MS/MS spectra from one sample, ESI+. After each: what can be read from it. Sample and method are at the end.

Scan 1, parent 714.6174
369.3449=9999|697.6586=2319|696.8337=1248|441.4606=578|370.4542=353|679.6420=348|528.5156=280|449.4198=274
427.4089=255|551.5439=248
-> Ion formula probably C49H80NO2+. Much of the strong signal is not assigned to this ion. Observed at 4277 s.

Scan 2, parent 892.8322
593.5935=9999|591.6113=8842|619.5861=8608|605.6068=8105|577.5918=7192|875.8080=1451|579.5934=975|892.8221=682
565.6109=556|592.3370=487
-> Ion formula probably C56H110NO6+. This scan alone may not settle the call. Observed at 4312 s.

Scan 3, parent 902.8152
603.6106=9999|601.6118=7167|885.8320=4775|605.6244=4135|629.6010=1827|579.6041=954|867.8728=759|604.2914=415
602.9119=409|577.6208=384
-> Likely formula C57H104O6 ([M+NH4]+, ion C57H108NO6+). Observed at 4279 s.
Peak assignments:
- 603.6106 C41H79O2+
- 605.6244 C41H81O2+

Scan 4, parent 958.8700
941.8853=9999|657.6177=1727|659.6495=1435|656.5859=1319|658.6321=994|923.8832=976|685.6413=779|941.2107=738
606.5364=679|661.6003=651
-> Ion formula probably C61H114NO6+. The selected precursor is its M+2 isotope peak. Observed at 4319 s.

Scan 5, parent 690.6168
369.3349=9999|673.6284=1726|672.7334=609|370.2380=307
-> Ion formula probably C47H80NO2+. This scan alone may not settle the call. Much of the strong signal is not assigned to this ion. Observed at 4291 s.

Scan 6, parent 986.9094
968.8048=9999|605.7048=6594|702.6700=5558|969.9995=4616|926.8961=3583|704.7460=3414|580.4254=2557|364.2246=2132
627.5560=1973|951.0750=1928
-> Ion formula probably C63H120NO6+. Observed at 4303 s.

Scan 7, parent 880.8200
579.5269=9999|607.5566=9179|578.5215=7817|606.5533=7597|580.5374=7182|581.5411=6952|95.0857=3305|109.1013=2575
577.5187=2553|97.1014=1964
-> Ion formula probably C55H108NO6+. The selected precursor is its M+2 isotope peak. Observed at 4311 s.

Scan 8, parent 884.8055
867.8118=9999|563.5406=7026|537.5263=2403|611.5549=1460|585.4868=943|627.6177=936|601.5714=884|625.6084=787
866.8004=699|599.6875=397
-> Ion formula probably C57H106NO5+. Observed at 4283 s.

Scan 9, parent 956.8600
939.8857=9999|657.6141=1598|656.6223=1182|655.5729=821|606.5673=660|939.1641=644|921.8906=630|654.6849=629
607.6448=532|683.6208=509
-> Ion formula probably C61H114NO6+. Much of the strong signal is not assigned to this ion. Observed at 4278 s.

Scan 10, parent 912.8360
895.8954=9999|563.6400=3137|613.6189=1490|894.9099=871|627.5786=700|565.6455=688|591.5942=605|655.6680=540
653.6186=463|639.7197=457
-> Ion formula probably C59H110NO5+. This scan alone may not settle the call. Much of the strong signal is not assigned to this ion. Observed at 4319 s.

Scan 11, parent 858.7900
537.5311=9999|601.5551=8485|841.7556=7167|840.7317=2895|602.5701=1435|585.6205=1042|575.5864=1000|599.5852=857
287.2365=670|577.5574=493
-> Ion formula probably C55H104NO5+. Observed at 4286 s.

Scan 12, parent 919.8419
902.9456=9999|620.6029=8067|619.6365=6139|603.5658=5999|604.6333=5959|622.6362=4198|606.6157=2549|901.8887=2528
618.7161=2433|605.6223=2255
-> Ion formula probably C57H111N2O6+. Another ion of the same compound would help confirm this. Observed at 4294 s.

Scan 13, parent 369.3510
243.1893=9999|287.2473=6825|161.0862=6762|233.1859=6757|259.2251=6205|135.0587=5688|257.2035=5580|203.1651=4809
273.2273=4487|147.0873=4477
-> Ion formula C27H45+; adduct and structure open. This scan alone may not settle the call. Much of the strong signal is not assigned to this ion. Observed at 4292 s.

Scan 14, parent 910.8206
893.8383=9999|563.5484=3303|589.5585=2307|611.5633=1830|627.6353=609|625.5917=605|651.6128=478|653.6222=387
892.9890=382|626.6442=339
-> Ion formula probably C59H108NO5+. This scan alone may not settle the call. Observed at 4285 s.

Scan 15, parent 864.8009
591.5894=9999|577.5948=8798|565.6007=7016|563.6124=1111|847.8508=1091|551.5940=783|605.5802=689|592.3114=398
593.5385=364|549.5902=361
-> Ion formula C54H106NO6+; adduct and structure open. This scan alone may not settle the call. Observed at 4269 s.

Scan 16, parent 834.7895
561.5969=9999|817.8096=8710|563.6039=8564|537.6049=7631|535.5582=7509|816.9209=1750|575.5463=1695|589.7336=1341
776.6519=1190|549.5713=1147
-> Ion formula probably C53H104NO5+. Observed at 4289 s.

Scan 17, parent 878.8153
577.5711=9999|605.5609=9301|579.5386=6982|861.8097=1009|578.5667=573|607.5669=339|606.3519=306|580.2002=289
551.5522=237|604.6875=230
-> Ion formula C55H108NO6+; adduct and structure open. Observed at 4321 s.

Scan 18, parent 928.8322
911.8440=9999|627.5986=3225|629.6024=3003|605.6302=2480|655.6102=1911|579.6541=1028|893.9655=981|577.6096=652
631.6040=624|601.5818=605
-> Ion formula probably C59H110NO6+. Observed at 4282 s.

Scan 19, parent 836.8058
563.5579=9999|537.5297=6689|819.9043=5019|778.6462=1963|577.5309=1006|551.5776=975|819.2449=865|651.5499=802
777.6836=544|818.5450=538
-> Ion formula probably C53H106NO5+. Observed at 4324 s.

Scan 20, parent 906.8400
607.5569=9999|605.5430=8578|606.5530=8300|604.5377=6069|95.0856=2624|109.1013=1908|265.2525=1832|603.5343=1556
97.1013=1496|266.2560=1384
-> Ion formula probably C57H110NO6+. The selected precursor is its M+2 isotope peak. Observed at 4310 s.

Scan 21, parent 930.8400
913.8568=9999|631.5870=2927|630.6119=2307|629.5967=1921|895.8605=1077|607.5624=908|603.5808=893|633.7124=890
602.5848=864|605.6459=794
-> Ion formula C59H110NO6+; adduct and structure open. The selected precursor is its M+2 isotope peak. Observed at 4274 s.

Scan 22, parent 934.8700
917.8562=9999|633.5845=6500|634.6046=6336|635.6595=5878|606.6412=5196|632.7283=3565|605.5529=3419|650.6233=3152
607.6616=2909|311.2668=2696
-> Ion formula probably C59H114NO6+. The selected precursor is its M+2 isotope peak. Observed at 4301 s.

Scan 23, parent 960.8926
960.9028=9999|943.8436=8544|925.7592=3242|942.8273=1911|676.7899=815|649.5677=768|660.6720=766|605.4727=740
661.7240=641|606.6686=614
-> Ion formula probably C61H118NO6+. Much of the strong signal is not assigned to this ion. Observed at 4303 s.

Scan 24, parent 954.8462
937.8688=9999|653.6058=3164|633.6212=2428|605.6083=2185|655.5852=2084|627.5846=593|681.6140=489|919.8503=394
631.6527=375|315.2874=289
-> Ion formula probably C61H112NO6+. This scan alone may not settle the call. Much of the strong signal is not assigned to this ion. Observed at 4294 s.

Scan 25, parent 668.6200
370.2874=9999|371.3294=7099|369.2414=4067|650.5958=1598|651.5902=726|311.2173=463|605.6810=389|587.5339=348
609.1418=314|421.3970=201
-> Ion formula probably C41H82NO5+. This scan alone may not settle the call. Much of the strong signal is not assigned to this ion. Observed at 4327 s.

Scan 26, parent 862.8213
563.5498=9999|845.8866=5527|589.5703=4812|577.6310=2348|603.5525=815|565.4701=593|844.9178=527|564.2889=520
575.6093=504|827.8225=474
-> Ion formula probably C55H108NO5+. Observed at 4324 s.

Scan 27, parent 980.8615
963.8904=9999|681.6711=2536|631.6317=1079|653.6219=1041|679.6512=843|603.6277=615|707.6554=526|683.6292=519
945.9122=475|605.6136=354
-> Ion formula C63H114NO6+; adduct and structure open. This scan alone may not settle the call. Much of the strong signal is not assigned to this ion. Observed at 4286 s.

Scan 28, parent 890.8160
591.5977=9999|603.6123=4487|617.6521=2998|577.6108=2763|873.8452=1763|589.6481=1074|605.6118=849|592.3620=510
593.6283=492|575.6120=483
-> Ion formula C56H108NO6+; adduct and structure open. This scan alone may not settle the call. Observed at 4274 s.

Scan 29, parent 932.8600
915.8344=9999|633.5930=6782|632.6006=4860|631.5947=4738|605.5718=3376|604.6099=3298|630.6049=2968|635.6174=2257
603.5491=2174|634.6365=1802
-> Ion formula probably C59H114NO6+. Observed at 4311 s.

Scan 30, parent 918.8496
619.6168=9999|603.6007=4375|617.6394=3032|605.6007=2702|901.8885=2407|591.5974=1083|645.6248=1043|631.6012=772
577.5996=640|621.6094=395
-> Ion formula probably C58H112NO6+. This scan alone may not settle the call. Observed at 4316 s.

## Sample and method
Source: Mus musculus
Mass spectrometer: LTQ Orbitrap Velos
Time: 7 days
Material: lung
Method: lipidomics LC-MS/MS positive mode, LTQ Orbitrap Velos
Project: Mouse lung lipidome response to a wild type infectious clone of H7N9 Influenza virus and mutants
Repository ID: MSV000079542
